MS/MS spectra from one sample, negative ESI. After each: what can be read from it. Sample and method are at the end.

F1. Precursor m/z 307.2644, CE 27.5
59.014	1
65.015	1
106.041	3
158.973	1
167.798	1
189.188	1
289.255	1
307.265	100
Composition C20H35O2-; not identified further.

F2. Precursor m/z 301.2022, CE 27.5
59.014	7	C2H3O2-
129.092	5	C7H13O2- (loss of C9H16O3)
141.092	10	C8H13O2- (loss of C8H16O3)
171.103	14	C9H15O3- (loss of C7H14O2)
183.103	8	C10H15O3- (loss of C6H14O2)
183.139	8	C11H19O2- (loss of C5H10O3)
199.134	11	C11H19O3- (loss of C5H10O2)
211.134	8	C12H19O3- (loss of C4H10O2)
283.192	4	C16H27O4- (loss of H2O)
301.202	100	C16H29O5- precursor
Likely the lipid FA 16:1;O3 (C16H30O5, [M-H]-). (p = 0.73).

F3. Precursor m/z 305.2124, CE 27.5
59.014	9	C2H3O2-
97.066	4	C6H9O-
99.081	16	C6H11O-
125.097	14	C8H13O- (loss of C11H16O2)
135.082	4	C9H11O- (loss of C10H18O2)
193.124	2	C12H17O2- (loss of C7H12O)
261.223	2	C18H29O- (loss of CO2)
277.218	15	C18H29O2- (loss of CO)
287.201	18	C19H27O2- (loss of H2O)
305.212	100	C19H29O3- precursor
A weak lead: FA 19:4;O, C19H30O3, [M-H]-. (p = 0.57).

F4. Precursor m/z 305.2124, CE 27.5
59.014	4	C2H3O2-
97.066	3	C6H9O-
99.081	23	C6H11O-
125.097	18	C8H13O- (loss of C11H16O2)
135.081	3	C9H11O- (loss of C10H18O2)
193.123	2	C12H17O2- (loss of C7H12O)
261.221	3
277.217	14	C18H29O2- (loss of CO)
287.202	19	C19H27O2- (loss of H2O)
305.212	100	C19H29O3- precursor
A weak lead: FA 19:4;O, C19H30O3, [M-H]-. (p = 0.58).

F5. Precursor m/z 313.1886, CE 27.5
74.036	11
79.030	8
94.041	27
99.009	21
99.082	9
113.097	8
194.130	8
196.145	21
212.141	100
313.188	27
By mass alone: 99.082 C6H11O-, 99.009 C4H3O3-, 94.041 C4H4N3-, 79.030 C4H3N2-. Ranked ion formulas (unconfirmed): C14H25N4O4-, score 0.17.

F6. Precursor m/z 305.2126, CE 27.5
59.014	6	C2H3O2-
97.066	6	C6H9O-
99.081	22	C6H11O-
125.097	20	C8H13O- (loss of C11H16O2)
193.124	3	C12H17O2- (loss of C7H12O)
195.139	4	C12H19O2- (loss of C7H10O)
261.223	3	C18H29O- (loss of CO2)
277.218	13	C18H29O2- (loss of CO)
287.202	17	C19H27O2- (loss of H2O)
305.212	100	C19H29O3- precursor
A weak lead: FA 19:4;O, C19H30O3, [M-H]-. (p = 0.58).

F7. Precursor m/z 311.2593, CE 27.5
59.014	2	C2H3O2-
155.108	21	C9H15O2- (loss of C10H20O)
155.144	2	C10H19O- (loss of C9H16O2)
171.102	1
249.222	4	C17H29O- (loss of C2H6O2)
267.232	3
275.238	1
293.249	22	C19H33O2- (loss of H2O)
309.245	1
311.259	100	C19H35O3- precursor
A weak lead: FA 19:1;O, C19H36O3, [M-H]-. (p = 0.84).

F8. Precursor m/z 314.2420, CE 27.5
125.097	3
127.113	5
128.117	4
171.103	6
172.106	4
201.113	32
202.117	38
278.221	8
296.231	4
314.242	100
Neutral losses: 2 H2O to 278.221.

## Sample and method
Source given for the study: Astragalus membranaceus
Acquired on: Q Exactive
Dataset: Reference metabolome of Astragalus membranaceus, several tissues, redundant spectra removed
